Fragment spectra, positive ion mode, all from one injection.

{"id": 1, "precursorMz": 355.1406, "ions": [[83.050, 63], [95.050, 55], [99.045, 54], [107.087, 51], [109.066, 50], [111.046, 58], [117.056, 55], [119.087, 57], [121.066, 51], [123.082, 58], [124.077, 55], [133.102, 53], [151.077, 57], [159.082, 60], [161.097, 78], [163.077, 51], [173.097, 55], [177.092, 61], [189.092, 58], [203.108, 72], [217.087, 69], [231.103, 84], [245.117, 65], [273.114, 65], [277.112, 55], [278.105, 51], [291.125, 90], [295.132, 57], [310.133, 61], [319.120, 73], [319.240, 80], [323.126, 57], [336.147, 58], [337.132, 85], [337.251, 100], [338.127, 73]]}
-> Ion C17H23O8+, likely [M+H]+ of C17H22O8; structure open. Estimated probability 0.95. It comes off at 290 s.
Peak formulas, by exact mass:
- 319.120 C17H19O6+
- 291.125 C16H19O5+
- 273.114 C16H17O4+
- 231.103 C14H15O3+
- 217.087 C13H13O3+
- 203.108 C13H15O2+
- 189.092 C12H13O2+
- 177.092 C11H13O2+
- 173.097 C12H13O+
- 163.077 C10H11O2+
- 161.097 C11H13O+
- 159.082 C11H11O+
- 151.077 C9H11O2+
- 121.066 C8H9O+
- 119.087 C9H11+
- 117.056 C5H9O3+
- 111.046 C6H7O2+
- 109.066 C7H9O+
- 107.087 C8H11+
- 99.045 C5H7O2+
- 95.050 C6H7O+
- 83.050 C5H7O+

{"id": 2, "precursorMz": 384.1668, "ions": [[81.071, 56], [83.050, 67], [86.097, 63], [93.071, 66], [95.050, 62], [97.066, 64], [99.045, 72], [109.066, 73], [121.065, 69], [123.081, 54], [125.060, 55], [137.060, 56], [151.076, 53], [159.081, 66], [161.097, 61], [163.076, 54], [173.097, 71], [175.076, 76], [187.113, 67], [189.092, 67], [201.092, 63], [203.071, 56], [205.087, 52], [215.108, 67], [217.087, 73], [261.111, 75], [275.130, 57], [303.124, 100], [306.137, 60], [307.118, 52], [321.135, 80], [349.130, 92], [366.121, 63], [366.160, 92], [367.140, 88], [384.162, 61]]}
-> Tentative composition C18H26NO8+. Estimated probability 0.59. It comes off at 288 s.
Peak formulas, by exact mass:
- 367.140 C18H23O8+
- 349.130 C18H21O7+
- 321.135 C17H21O6+
- 306.137 C16H20NO5+
- 303.124 C17H19O5+
- 275.130 C16H19O4+
- 217.087 C13H13O3+
- 215.108 C14H15O2+
- 205.087 C12H13O3+
- 203.071 C12H11O3+
- 201.092 C13H13O2+
- 189.092 C12H13O2+
- 187.113 C13H15O+
- 175.076 C11H11O2+
- 173.097 C12H13O+
- 163.076 C10H11O2+
- 161.097 C11H13O+
- 159.081 C11H11O+
- 151.076 C9H11O2+
- 137.060 C8H9O2+
- 125.060 C7H9O2+
- 121.065 C8H9O+
- 109.066 C7H9O+
- 99.045 C5H7O2+
- 97.066 C6H9O+
- 95.050 C6H7O+
- 93.071 C7H9+
- 83.050 C5H7O+
- 81.071 C6H9+

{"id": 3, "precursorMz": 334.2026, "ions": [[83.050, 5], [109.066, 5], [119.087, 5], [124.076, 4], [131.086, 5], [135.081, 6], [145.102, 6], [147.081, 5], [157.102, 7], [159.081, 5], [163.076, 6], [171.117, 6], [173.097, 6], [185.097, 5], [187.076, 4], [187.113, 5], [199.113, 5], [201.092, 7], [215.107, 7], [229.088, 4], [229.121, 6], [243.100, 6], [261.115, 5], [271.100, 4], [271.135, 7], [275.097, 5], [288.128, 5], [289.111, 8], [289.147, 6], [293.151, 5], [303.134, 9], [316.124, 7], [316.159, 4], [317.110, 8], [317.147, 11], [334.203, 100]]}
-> Tentative composition C19H28NO4+. Estimated probability 0.81. It comes off at 283 s.
Peak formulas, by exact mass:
- 334.203 precursor
- 271.135 C17H19O3+
- 261.115 C15H17O4+
- 201.092 C13H13O2+
- 199.113 C14H15O+
- 187.113 C13H15O+
- 187.076 C12H11O2+
- 185.097 C13H13O+
- 173.097 C12H13O+
- 171.117 C13H15+
- 163.076 C10H11O2+
- 159.081 C11H11O+
- 157.102 C12H13+
- 147.081 C10H11O+
- 145.102 C11H13+
- 131.086 C10H11+
- 119.087 C9H11+
- 109.066 C7H9O+
- 83.050 C5H7O+

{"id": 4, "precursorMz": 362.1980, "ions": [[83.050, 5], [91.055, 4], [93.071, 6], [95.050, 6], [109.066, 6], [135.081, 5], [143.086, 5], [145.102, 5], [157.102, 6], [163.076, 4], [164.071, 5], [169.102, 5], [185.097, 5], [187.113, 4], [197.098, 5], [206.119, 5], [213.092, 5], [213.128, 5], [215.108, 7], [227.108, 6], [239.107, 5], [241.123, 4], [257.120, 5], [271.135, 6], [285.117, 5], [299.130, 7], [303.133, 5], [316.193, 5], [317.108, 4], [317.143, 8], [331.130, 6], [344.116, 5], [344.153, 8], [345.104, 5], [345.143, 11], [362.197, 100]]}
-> Tentative composition C20H28NO5+. Estimated probability 0.87. It comes off at 282 s.
Peak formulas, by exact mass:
- 362.197 precursor
- 316.193 C19H26NO3+
- 299.130 C18H19O4+
- 271.135 C17H19O3+
- 257.120 C19H15N+•
- 241.123 C16H17O2+
- 227.108 C15H15O2+
- 215.108 C14H15O2+
- 213.128 C15H17O+
- 213.092 C14H13O2+
- 206.119 C12H16NO2+
- 197.098 C14H13O+
- 187.113 C13H15O+
- 185.097 C13H13O+
- 169.102 C13H13+
- 164.071 C9H10NO2+
- 163.076 C10H11O2+
- 157.102 C12H13+
- 145.102 C11H13+
- 143.086 C11H11+
- 109.066 C7H9O+
- 95.050 C6H7O+
- 93.071 C7H9+
- 91.055 C7H7+
- 83.050 C5H7O+

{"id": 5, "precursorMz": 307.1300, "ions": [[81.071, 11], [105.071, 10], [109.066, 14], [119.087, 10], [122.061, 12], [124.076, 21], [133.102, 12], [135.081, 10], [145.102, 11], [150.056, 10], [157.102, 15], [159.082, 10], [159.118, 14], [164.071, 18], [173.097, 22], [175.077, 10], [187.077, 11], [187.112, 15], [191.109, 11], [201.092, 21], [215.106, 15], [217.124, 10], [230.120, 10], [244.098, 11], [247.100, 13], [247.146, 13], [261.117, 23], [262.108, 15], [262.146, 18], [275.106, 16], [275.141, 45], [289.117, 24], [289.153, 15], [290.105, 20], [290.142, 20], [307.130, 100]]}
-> Tentative composition C15H19N2O5+. Estimated probability 0.55. It comes off at 289 s.
Peak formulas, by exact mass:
- 307.130 precursor
- 290.105 C15H16NO5+
- 275.106 C14H15N2O4+
- 262.108 C14H16NO4+
- 244.098 C14H14NO3+
- 230.120 C14H16NO2+
- 217.124 C14H17O2+
- 201.092 C13H13O2+
- 191.109 C12H15O2+
- 187.112 C13H15O+
- 187.077 C12H11O2+
- 175.077 C11H11O2+
- 173.097 C12H13O+
- 164.071 C9H10NO2+
- 159.118 C12H15+
- 159.082 C11H11O+
- 157.102 C12H13+
- 150.056 C8H8NO2+
- 145.102 C11H13+
- 124.076 C7H10NO+
- 122.061 C7H8NO+
- 119.087 C9H11+
- 109.066 C7H9O+
- 105.071 C8H9+
- 81.071 C6H9+

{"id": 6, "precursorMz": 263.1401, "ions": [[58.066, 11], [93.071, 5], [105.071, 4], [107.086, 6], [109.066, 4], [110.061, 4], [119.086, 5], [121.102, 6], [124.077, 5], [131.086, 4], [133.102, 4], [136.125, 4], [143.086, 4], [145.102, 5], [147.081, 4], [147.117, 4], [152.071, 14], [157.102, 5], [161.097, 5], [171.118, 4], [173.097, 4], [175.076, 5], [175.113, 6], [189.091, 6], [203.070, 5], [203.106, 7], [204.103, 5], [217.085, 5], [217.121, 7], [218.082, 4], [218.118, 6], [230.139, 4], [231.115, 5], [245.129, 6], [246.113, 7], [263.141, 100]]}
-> Ion C14H19N2O3+, likely [M+H]+ of C14H18N2O3; structure open. Estimated probability 0.78. It comes off at 289 s.
Candidates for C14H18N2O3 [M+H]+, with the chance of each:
- 9% Methohexital, C=CCC1(C(C)C#CCC)C(=O)NC(=O)N(C)C1=O
- 4% Reposal, CCC1(C2=CC3CCC(C2)C3)C(=O)NC(=O)NC1=O
- 87% not listed
Peak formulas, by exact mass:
- 263.141 precursor
- 246.113 C14H16NO3+
- 245.129 C14H17N2O2+
- 231.115 C13H15N2O2+
- 218.118 C13H16NO2+
- 218.082 C12H12NO3+
- 204.103 C12H14NO2+
- 189.091 C12H13O2+
- 175.113 C12H15O+
- 175.076 C11H11O2+
- 173.097 C12H13O+
- 171.118 C13H15+
- 161.097 C11H13O+
- 157.102 C12H13+
- 152.071 C8H10NO2+
- 147.117 C11H15+
- 147.081 C10H11O+
- 145.102 C11H13+
- 143.086 C11H11+
- 131.086 C10H11+
- 124.077 C7H10NO+
- 119.086 C9H11+
- 110.061 C6H8NO+
- 109.066 C7H9O+
- 107.086 C8H11+
- 105.071 C8H9+
- 93.071 C7H9+
- 58.066 C3H8N+

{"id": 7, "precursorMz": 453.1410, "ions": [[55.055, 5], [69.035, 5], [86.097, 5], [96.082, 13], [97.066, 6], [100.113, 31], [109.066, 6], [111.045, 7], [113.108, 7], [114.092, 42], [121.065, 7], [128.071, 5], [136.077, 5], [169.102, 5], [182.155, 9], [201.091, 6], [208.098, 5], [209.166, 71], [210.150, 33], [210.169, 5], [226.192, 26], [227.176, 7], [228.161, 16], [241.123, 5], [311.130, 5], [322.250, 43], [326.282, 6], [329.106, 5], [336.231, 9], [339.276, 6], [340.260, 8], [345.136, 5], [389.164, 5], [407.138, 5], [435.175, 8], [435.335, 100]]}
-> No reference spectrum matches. No confident formula. By mass alone: 128.071 C6H10NO2+, 121.065 C8H9O+, 114.092 C6H12NO+, 113.108 C6H13N2+, 111.045 C6H7O2+, 109.066 C7H9O+, 100.113 C6H14N+, 97.066 C6H9O+, 96.082 C6H10N+, 69.035 C4H5O+. It comes off at 284 s.

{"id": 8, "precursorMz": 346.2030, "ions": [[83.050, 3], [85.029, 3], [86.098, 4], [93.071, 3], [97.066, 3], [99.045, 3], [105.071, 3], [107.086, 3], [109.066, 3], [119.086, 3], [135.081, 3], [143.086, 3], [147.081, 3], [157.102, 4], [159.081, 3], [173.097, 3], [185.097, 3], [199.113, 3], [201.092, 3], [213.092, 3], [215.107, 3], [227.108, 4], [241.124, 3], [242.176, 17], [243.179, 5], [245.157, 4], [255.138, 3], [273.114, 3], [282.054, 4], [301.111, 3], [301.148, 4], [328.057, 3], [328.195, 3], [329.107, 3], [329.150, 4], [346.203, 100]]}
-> Tentative composition C20H28NO4+. Estimated probability 0.84. It comes off at 281 s.
Peak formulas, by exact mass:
- 346.203 precursor
- 273.114 C16H17O4+
- 255.138 C17H19O2+
- 242.176 C13H24NO3+
- 241.124 C16H17O2+
- 227.108 C15H15O2+
- 215.107 C14H15O2+
- 213.092 C14H13O2+
- 201.092 C13H13O2+
- 199.113 C14H15O+
- 185.097 C13H13O+
- 173.097 C12H13O+
- 159.081 C11H11O+
- 157.102 C12H13+
- 147.081 C10H11O+
- 143.086 C11H11+
- 119.086 C9H11+
- 109.066 C7H9O+
- 107.086 C8H11+
- 105.071 C8H9+
- 99.045 C5H7O2+
- 97.066 C6H9O+
- 93.071 C7H9+
- 85.029 C4H5O2+
- 83.050 C5H7O+

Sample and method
Source given for the study: environmental samples
Study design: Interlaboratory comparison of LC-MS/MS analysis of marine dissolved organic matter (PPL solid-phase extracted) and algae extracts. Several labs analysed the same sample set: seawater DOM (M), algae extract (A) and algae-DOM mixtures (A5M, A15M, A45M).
Method: laboratory 12
Extract: PPL solid-phase extraction
Material: algae extract 45% in marine DOM
Dataset: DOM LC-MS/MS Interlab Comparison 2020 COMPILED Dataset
